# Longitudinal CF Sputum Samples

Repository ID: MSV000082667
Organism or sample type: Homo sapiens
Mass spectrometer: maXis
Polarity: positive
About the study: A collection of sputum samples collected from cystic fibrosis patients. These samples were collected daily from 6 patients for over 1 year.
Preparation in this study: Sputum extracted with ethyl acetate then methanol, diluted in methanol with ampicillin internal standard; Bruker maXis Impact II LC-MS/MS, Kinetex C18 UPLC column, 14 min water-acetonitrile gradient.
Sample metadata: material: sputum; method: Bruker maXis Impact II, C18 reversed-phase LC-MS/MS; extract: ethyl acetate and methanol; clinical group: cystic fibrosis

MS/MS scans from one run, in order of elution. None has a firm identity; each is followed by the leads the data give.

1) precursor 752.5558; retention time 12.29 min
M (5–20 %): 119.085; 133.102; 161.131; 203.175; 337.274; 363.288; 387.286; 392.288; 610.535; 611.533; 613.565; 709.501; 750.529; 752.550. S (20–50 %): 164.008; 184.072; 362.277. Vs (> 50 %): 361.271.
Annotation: Ion formula C43H79NO7P+; adduct and structure open. A better scan would help confirm this.

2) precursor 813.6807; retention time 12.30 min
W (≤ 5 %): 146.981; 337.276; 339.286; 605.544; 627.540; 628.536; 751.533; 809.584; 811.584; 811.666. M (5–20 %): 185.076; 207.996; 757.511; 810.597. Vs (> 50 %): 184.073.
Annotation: Ion C47H94N2O6P+, likely [M+H]+ of C47H93N2O6P; structure open. Likely class: Sphingolipids. Estimated probability 0.89.
Peak formulas, by exact mass: 184.073 C5H15NO4P+

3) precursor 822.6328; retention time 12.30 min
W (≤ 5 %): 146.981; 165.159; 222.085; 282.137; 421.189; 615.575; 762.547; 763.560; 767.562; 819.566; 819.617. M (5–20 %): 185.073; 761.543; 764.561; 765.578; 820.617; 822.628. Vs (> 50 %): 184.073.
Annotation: Probably PC O-40:5, C48H88NO7P, as [M+H]+. A better scan would help confirm this. Estimated probability 0.88.
Peak formulas, by exact mass: 184.073 C5H15NO4P+; 763.560 C45H80O7P+ (C3H9N lost); 765.578 C45H82O7P+ (C3H7N lost); 822.628 C48H89NO7P+ (precursor)

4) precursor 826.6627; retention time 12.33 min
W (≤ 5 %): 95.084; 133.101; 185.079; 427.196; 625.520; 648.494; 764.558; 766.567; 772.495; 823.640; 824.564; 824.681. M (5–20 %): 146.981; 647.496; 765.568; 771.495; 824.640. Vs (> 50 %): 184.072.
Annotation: Ion C48H93NO7P+, likely [M+H]+ of C48H92NO7P; structure open. Likely class: Glycerophospholipids. A better scan would help confirm this. Estimated probability 0.79.
Peak formulas, by exact mass: 184.072 C5H15NO4P+

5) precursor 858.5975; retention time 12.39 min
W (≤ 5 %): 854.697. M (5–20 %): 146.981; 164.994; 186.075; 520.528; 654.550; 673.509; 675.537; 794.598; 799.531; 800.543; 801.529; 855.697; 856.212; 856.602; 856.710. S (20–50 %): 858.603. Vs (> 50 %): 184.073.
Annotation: Ion C50H85NO8P+, likely [M+H]+ of C50H84NO8P; structure open. Estimated probability 0.80.
Peak formulas, by exact mass: 164.994 C4H6O5P+; 184.073 C5H15NO4P+; 675.537 C48H69NO+•; 858.603 C50H85NO8P+ (precursor)

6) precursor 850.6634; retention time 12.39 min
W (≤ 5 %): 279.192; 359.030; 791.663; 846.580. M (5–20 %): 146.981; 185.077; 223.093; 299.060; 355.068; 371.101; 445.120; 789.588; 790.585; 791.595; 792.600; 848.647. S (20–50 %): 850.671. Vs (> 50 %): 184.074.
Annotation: Ion C50H93NO7P+, likely [M+H]+ of C50H92NO7P; structure open. A better scan would help confirm this. Estimated probability 0.81.
Peak formulas, by exact mass: 184.074 C5H15NO4P+; 791.595 C47H84O7P+ (C3H9N lost); 850.671 C50H93NO7P+ (precursor)

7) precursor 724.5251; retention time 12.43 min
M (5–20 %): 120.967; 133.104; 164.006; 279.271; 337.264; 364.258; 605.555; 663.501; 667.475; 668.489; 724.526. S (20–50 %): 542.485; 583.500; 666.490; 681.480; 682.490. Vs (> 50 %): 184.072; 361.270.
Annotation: Ion formula C41H75NO7P+; adduct and structure open. A better scan would help confirm this.

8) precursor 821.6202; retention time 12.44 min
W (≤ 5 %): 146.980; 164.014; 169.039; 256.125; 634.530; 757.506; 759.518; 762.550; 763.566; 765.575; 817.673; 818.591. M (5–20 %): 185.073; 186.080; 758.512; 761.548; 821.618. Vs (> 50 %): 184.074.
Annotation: Best ion formula, uncertain: C48H87NO7P+. What was isolated is the M+1 isotope of that ion.

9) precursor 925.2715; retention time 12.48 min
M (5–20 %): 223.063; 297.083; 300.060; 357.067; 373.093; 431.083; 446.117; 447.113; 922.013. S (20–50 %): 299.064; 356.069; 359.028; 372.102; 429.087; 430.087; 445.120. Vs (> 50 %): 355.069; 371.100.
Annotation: Likely siloxane background ion. Estimated probability 0.95.

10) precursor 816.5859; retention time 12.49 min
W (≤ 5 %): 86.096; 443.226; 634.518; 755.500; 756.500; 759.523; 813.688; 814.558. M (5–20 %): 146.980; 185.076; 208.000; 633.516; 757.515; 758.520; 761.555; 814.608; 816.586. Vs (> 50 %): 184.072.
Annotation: Best ion formula, uncertain: C46H84NNaO7P+. Estimated probability 0.85.
Peak formulas, by exact mass: 86.096 C5H12N+; 816.586 C46H84NNaO7P+ (precursor)

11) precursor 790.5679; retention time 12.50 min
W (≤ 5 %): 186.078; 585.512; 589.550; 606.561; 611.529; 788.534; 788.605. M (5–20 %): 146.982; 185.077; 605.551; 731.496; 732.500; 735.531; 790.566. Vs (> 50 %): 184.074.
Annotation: Best ion formula, uncertain: C44H82NNaO7P+. Likely class: Glycerophospholipids. Estimated probability 0.74.
Peak formulas, by exact mass: 146.982 C2H5NaO4P+; 605.551 C39H73O4+ (C5H9NNaO3P lost); 731.496 C41H73NaO7P+ (C3H9N lost); 735.531 C43H76O7P+ (CH6NNa lost); 790.566 C44H82NNaO7P+ (precursor)

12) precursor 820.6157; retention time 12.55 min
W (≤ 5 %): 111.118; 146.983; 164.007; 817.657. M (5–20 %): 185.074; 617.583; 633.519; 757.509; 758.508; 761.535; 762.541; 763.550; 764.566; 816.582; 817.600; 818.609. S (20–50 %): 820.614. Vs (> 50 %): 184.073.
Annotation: A weak lead: PC O-40:6, C48H86NO7P, [M+H]+. A better scan would help confirm this. Estimated probability 0.68.
Peak formulas, by exact mass: 146.983 C4H4O4P+; 184.073 C5H15NO4P+; 617.583 C41H77O3+; 633.519 C36H74O6P+ (C12H13NO lost); 762.541 C44H77NO7P+ (C4H10 lost); 763.550 C44H78NO7P+•; 820.614 C48H87NO7P+ (precursor)

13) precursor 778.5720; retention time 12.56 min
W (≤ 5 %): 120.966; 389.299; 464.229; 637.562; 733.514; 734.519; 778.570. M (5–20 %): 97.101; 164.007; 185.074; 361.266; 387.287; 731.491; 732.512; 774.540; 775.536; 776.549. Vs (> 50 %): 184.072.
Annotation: Best ion formula, uncertain: C45H81NO7P+. Estimated probability 0.77.
Peak formulas, by exact mass: 97.101 C7H13+; 184.072 C5H15NO4P+; 387.287 C25H39O3+; 733.514 C43H74O7P+ (C2H7N lost); 778.570 C45H81NO7P+ (precursor)

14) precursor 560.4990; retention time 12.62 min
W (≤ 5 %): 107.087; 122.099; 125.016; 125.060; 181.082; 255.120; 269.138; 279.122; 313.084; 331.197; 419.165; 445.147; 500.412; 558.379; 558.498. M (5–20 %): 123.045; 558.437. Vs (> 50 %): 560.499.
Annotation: Ion formula C34H67NNaO3+; adduct and structure open. This ion alone may not settle the call.

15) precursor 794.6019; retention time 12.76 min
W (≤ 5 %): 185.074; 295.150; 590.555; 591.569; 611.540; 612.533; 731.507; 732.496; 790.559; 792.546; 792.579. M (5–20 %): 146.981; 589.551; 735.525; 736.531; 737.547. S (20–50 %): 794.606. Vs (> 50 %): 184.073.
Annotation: Ion C46H85NO7P+, likely [M+H]+ of C46H84NO7P; structure open. A better scan would help confirm this. Estimated probability 0.78.
Peak formulas, by exact mass: 184.073 C5H15NO4P+; 737.547 C43H78O7P+ (C3H7N lost); 794.606 C46H85NO7P+ (precursor)
